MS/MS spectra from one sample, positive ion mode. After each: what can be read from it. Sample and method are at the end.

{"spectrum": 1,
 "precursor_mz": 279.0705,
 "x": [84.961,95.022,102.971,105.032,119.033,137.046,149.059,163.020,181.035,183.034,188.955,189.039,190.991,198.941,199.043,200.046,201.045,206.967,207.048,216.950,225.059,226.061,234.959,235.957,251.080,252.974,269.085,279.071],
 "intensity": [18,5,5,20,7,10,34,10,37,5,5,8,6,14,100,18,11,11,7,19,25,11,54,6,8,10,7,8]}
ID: Likely metal adduct ion. Elutes at 13 s.

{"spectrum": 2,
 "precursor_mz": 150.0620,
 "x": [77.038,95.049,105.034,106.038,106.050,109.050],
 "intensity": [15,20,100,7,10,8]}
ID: Composition C9H9O2+; not identified further. What was isolated is the M+1 isotope of that ion. Elutes at 103 s.

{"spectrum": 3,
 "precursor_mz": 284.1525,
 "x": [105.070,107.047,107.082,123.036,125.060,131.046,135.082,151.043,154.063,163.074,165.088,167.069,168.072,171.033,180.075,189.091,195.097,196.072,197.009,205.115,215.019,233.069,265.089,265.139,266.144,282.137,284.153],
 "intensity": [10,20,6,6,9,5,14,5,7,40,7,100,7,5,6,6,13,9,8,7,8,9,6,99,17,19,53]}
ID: Ion formula probably C13H24NaO5+. What was isolated is the M+1 isotope of that ion. Elutes at 169 s.

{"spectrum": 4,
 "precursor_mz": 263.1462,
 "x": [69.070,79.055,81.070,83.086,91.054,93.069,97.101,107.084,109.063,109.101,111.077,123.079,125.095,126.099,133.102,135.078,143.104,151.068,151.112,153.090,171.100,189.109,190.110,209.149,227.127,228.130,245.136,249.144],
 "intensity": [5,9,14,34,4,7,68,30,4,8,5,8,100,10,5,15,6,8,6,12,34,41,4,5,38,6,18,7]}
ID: Probably MG 9:1;O2, C12H22O6, as [M+H]+. Elutes at 205 s.

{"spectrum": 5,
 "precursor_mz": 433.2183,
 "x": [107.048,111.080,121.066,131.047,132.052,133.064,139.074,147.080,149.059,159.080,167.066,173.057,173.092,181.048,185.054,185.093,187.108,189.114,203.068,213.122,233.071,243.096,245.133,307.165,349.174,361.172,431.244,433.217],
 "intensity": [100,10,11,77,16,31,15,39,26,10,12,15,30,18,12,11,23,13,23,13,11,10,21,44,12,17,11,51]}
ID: Ion formula probably C24H33O7+. This scan alone may not settle the call. Much of the strong signal is not assigned to this ion. Elutes at 246 s.

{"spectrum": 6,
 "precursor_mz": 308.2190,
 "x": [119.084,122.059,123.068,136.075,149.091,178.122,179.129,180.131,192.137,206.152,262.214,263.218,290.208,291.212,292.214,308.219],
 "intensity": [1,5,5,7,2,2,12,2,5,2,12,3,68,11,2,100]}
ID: Main product ions: 262.214 C17H28NO+, 192.137 C12H18NO+, 136.075 C8H10NO+, 122.059 C7H8NO+. Ion C18H30NO3+, likely [M+H]+ of C18H29NO3; structure open. Elutes at 255 s.

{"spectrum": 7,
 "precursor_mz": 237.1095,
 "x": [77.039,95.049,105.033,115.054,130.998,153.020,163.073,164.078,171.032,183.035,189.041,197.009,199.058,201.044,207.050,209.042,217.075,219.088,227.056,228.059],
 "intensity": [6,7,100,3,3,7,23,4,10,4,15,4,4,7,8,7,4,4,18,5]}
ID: Ion C13H17O4+, likely [M+H]+ of C13H16O4; structure open. Class: Benzene and substituted derivatives. This scan alone may not settle the call. Elutes at 288 s.

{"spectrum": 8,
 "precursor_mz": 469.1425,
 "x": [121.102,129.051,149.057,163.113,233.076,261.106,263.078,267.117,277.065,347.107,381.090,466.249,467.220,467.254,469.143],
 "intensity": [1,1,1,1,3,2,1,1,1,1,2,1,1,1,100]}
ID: Ion C23H26NaO9+, likely [M+Na]+ of C23H26O9; structure open. This scan alone may not settle the call. Elutes at 307 s.
Chance of each structure for C23H26O9 [M+Na]+: 0.16 O=C(OCCOCCOC(=O)c1ccccc1C(=O)OCCOCCO)c1ccccc1 (in silico) | 0.84 other

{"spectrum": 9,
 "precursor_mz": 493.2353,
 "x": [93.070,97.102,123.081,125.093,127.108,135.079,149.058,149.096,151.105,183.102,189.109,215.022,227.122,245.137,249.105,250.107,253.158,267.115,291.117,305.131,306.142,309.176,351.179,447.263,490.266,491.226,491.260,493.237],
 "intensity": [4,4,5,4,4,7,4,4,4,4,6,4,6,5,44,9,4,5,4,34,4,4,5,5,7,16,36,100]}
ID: Ion formula probably C24H38NaO9+. This scan alone may not settle the call. Elutes at 313 s.

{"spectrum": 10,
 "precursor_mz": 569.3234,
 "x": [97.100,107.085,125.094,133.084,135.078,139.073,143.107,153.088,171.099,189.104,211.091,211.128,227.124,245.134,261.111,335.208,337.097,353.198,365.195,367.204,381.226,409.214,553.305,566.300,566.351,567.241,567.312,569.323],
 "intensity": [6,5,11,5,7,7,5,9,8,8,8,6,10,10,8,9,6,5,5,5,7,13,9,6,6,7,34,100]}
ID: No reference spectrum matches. No formula scored well. Low-mass fragments fit 97.100 C7H13+. Elutes at 337 s.

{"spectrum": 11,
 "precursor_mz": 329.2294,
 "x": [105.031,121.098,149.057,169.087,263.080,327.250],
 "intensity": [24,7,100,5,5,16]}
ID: Ion formula probably C18H33O5+. Another ion of the same compound would help confirm this. Much of the strong signal is not assigned to this ion. Elutes at 345 s.

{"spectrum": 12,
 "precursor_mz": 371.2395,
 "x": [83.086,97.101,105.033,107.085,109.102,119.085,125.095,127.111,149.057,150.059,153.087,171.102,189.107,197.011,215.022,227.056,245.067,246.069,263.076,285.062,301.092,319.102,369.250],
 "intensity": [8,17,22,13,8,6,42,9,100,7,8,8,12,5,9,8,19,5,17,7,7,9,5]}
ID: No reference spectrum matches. No formula scored well. Low-mass fragments fit 109.102 C8H13+, 97.101 C7H13+, 83.086 C6H11+. Elutes at 367 s.

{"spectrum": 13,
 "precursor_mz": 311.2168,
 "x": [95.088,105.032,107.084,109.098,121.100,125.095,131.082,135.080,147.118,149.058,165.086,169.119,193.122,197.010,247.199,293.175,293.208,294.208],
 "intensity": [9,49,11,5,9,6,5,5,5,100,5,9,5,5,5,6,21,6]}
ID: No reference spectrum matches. No formula scored well. Mass differences fit H2O to 293.208. Low-mass fragments fit 95.088 C7H11+. Elutes at 375 s.

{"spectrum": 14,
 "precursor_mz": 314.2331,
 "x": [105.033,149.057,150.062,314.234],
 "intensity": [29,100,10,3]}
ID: Ion formula probably C17H32NO4+. This spectrum alone may not be enough to confirm it. Much of the strong signal is not assigned to this ion. Elutes at 391 s.

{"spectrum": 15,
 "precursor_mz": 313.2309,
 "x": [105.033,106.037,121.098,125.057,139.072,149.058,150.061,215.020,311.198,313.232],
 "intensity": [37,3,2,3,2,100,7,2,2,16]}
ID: Ion formula probably C18H31O4+. What was isolated is the M+2 isotope of that ion. Elutes at 392 s.

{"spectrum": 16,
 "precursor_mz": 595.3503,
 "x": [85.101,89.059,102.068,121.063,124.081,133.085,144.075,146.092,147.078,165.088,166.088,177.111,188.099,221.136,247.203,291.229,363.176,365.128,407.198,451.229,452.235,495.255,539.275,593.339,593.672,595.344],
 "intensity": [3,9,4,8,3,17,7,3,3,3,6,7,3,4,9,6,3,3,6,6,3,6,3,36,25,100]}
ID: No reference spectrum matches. No formula scored well. Low-mass fragments fit 144.075 C5H10N3O2+, 89.059 C4H9O2+, 85.101 C6H13+. Commonly read as 89.059 (polyethylene glycol unit), though other structures fit. Elutes at 412 s.

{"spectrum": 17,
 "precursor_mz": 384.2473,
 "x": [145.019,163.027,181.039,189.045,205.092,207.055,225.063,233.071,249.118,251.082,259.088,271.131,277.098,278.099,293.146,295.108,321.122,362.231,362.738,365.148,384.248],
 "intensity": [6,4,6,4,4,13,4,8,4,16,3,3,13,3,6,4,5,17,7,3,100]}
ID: Probably not a sample metabolite as such: calcium adduct ion, CaC16H39N3O3Na+. Elutes at 444 s.

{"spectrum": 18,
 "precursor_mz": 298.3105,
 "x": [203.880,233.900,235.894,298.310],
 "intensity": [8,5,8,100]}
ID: Ion formula probably C19H40NO+. Elutes at 543 s.

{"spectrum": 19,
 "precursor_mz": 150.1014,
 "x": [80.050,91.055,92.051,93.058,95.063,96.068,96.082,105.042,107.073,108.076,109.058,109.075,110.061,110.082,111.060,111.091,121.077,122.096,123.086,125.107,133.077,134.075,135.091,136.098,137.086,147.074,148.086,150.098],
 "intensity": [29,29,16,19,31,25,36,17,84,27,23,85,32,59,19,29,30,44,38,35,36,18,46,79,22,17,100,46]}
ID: Ion formula probably C8H12N3+. Elutes at 730 s.

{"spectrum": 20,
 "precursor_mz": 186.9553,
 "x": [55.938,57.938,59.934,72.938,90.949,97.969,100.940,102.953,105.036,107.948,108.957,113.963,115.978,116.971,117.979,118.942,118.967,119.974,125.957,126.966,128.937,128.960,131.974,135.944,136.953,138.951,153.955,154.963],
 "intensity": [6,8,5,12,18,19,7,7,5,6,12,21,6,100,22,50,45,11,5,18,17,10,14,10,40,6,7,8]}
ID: Likely inorganic or metal-containing ion. Elutes at 747 s.

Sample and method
Organism: Homo sapiens
Instrument: maXis
Preparation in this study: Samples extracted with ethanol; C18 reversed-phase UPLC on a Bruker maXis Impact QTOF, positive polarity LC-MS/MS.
Clinical group: healthy late preterm infant
Material: skin swab
Method: C18 RP-UPLC maXis Impact positive mode
MassIVE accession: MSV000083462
